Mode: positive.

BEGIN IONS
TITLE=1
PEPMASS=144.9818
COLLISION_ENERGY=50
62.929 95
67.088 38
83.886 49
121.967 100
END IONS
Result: Likely inorganic or metal-containing ion. Estimated probability 0.65. The spectrum may be mixed. It comes off at 7.7 min.

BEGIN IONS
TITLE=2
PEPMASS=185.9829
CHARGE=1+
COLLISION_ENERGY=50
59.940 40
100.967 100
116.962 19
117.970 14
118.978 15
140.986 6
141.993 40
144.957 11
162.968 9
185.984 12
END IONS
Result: Likely inorganic or metal-containing ion. Estimated probability 0.80. It comes off at 7.6 min.

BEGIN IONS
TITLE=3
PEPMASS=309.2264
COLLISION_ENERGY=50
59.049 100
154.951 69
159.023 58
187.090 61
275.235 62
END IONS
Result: Tentative composition C15H33O6+. This scan alone may not settle the call. Some main peaks are unassigned, so the spectrum may be mixed. It comes off at 7.6 min.

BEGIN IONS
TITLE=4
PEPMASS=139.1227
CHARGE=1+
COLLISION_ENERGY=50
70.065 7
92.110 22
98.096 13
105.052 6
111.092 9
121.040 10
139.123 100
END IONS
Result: Ion formula C8H15N2+; adduct and structure open. It comes off at 7.7 min.

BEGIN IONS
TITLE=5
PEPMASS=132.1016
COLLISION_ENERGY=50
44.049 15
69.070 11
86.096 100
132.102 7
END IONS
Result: [M+H]+ of C6H13NO2; probably Leucine, CC(C)CC(N)C(=O)O or a near isomer. Likely class: Carboxylic acids and derivatives. Estimated probability 0.82. It comes off at 7.7 min.
Possible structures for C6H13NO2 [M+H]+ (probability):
  Leucine, CC(C)CC(N)C(=O)O 0.82
  not listed 0.18
Annotated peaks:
  44.049 C2H6N+ (C4H8O2 lost)
  69.070 C5H9+ (CH5NO2 lost)
  86.096 C5H12N+ (CH2O2 lost)
  132.102 C6H14NO2+ precursor

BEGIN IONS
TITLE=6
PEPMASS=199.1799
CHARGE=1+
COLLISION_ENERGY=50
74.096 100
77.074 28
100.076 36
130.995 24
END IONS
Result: Ion C11H23N2O+, likely [M+H]+ of C11H22N2O; structure open. This scan alone may not settle the call. Estimated probability 0.76. It comes off at 7.7 min.
Possible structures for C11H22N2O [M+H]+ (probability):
  3-cyclohexyl-1,1-diethylurea, CCN(CC)C(=O)NC1CCCCC1 0.23
  not listed 0.77
Annotated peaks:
  74.096 C4H12N+
  100.076 C5H10NO+ (C6H13N lost)

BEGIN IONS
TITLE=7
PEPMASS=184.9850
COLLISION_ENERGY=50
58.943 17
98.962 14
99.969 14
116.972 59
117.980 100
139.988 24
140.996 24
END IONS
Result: Likely inorganic or metal-containing ion. Estimated probability 0.80. It comes off at 7.6 min.

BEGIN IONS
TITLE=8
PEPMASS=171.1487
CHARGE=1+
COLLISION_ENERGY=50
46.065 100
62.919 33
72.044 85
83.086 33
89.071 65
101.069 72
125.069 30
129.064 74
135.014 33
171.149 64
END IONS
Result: Ion C9H19N2O+, likely [M+H]+ of C9H18N2O; structure open. It comes off at 7.7 min.

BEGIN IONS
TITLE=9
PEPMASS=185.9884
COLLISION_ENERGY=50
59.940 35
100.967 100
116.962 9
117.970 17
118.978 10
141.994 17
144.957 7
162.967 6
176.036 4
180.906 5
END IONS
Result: Likely inorganic or metal-containing ion. Estimated probability 0.80. The spectrum may be mixed. It comes off at 7.6 min.

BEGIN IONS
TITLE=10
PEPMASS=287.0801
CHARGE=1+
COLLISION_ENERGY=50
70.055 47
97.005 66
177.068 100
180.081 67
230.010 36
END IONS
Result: Tentative composition C9H21O6P2+. This scan alone may not settle the call. Estimated probability 0.69. It comes off at 7.7 min.
Possible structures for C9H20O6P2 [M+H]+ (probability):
  CCC1(COP(C)(=O)OC)COP(C)(=O)OC1 0.28
  not listed 0.72
Annotated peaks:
  97.005 CH6O3P+
  177.068 C7H14O3P+

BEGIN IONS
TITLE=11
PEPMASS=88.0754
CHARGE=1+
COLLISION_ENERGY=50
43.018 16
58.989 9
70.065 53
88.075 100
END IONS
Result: Ion C4H10NO+, likely [M+H]+ of C4H9NO; structure open. Estimated probability 0.73. It comes off at 7.7 min.
Possible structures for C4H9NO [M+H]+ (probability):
  2-(1-Aziridinyl)ethanol, OCCN1CC1 0.14
  not listed 0.86
Annotated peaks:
  43.018 C2H3O+ (C2H7N lost)
  70.065 C4H8N+ (H2O lost)
  88.075 C4H10NO+ precursor

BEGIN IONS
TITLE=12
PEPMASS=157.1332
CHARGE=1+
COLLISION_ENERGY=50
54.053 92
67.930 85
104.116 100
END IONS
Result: Tentative composition C8H17N2O+. This scan alone may not settle the call. Some main peaks are unassigned, so the spectrum may be mixed. It comes off at 7.6 min.

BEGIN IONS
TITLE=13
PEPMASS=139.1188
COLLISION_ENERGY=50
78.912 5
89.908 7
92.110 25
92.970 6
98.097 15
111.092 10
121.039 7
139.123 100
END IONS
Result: Formula: undetermined. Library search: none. The spectrum may be mixed. It comes off at 7.6 min.

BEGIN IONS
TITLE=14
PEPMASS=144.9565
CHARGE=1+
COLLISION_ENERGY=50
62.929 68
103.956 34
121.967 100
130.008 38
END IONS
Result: Likely inorganic or metal-containing ion. Estimated probability 0.80. It comes off at 7.7 min.

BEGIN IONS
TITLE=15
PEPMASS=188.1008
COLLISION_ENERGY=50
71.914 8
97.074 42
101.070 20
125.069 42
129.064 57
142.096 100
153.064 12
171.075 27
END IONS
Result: Mass differences fit NH3 to 171.075, H2O + NH3 to 153.064, CH2O2 to 142.096. Formula: undetermined. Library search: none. It comes off at 7.7 min.

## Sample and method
MS platform: Thermo Orbitrap Exploris 240
Sample: run type: blank
Study: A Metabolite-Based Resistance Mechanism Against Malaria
